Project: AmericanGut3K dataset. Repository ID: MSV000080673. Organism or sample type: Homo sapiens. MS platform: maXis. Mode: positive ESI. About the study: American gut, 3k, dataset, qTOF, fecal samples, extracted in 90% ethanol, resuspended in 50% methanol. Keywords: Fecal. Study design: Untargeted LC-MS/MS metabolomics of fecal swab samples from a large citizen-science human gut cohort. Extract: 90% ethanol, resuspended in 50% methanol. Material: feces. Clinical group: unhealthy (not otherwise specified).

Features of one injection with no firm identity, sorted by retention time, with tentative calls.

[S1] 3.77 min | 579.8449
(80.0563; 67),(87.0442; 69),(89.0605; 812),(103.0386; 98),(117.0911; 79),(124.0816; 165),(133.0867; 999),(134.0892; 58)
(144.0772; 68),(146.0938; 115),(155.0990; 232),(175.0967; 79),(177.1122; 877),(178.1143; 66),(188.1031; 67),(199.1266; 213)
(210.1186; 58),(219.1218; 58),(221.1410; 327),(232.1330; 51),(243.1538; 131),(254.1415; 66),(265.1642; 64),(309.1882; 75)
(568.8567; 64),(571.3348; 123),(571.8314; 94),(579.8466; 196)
Low-mass fragments fit 144.0772 C5H10N3O2+, 117.0911 C6H13O2+, 103.0386 C4H7O3+, 87.0442 C4H7O2+.

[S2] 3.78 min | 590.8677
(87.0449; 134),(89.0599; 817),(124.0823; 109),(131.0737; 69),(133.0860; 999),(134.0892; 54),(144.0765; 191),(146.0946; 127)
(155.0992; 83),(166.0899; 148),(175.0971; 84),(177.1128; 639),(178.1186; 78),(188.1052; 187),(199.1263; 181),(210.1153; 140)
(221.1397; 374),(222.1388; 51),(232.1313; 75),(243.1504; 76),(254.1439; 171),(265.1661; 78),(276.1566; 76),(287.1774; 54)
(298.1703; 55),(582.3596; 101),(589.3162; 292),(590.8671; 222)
Low-mass fragments fit 144.0765 C5H10N3O2+, 89.0599 C4H9O2+.

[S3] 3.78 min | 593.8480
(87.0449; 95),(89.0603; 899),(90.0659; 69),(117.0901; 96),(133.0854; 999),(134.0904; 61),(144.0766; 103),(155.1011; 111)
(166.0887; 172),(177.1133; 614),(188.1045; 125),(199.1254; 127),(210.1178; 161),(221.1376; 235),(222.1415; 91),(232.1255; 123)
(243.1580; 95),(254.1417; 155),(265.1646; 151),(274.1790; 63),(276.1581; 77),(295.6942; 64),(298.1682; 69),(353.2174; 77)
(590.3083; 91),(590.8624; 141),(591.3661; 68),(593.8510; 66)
Low-mass fragments fit 144.0766 C5H10N3O2+, 89.0603 C4H9O2+.

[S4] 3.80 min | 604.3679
(87.0448; 84) <C4H7O2+>,(89.0598; 816) <C4H9O2+>,(90.0637; 63),(102.0681; 106),(124.0817; 84),(131.0680; 78),(133.0863; 999),(134.0911; 99)
(146.0946; 104),(155.0991; 189),(168.1063; 59),(175.1003; 49),(177.1117; 819) <C8H17O4+>,(199.1257; 245),(221.1393; 335) <C10H21O5+>,(239.1537; 42)
(243.1512; 203),(265.1696; 185),(287.1763; 39),(309.1930; 78),(353.2190; 39),(397.2539; 42),(555.2505; 56),(593.3476; 120)
(593.8452; 41),(601.8546; 123),(602.3615; 57),(602.8676; 44)
Best ion formula, uncertain: C30H54NO11+. A better scan would help confirm this. Confidence 0.81.

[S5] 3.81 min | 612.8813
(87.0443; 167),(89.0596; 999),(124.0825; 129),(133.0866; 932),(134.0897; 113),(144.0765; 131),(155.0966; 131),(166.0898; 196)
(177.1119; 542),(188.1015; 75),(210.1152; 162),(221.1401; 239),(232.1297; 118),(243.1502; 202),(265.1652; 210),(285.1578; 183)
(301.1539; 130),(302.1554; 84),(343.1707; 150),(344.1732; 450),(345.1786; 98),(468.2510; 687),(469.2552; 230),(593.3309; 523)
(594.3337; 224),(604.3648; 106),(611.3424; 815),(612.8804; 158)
Low-mass fragments fit 144.0765 C5H10N3O2+, 89.0596 C4H9O2+, 87.0443 C4H7O2+.

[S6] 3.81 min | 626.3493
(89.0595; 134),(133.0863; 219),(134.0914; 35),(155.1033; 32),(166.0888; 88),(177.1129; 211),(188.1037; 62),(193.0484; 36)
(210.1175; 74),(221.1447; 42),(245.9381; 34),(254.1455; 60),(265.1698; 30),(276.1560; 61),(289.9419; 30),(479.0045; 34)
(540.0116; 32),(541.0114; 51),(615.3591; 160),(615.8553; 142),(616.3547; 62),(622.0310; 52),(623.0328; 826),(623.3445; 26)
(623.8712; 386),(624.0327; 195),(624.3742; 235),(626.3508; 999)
Best ion formula, uncertain: C30H53NNaO11+. This ion alone may not settle the call. Much of the strong signal is not assigned to this ion.

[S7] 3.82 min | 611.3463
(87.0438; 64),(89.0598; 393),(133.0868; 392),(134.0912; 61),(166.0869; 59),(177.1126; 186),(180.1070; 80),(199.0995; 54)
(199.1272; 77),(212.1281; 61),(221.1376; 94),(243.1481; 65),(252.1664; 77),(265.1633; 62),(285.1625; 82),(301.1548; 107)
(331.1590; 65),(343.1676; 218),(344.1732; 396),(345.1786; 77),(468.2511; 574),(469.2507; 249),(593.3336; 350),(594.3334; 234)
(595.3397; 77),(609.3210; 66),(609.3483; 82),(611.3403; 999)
Low-mass fragments fit 166.0869 C9H12NO2+, 89.0598 C4H9O2+, 87.0438 C4H7O2+.

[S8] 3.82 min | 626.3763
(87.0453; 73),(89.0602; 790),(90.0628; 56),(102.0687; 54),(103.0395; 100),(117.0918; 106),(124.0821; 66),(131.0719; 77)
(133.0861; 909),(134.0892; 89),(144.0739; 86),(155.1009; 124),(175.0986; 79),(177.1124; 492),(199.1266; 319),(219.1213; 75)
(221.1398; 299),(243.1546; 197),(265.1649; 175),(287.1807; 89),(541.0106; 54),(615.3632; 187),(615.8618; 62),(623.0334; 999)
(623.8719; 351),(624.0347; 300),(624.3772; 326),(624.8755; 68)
Low-mass fragments fit 103.0395 C4H7O3+, 89.0602 C4H9O2+.
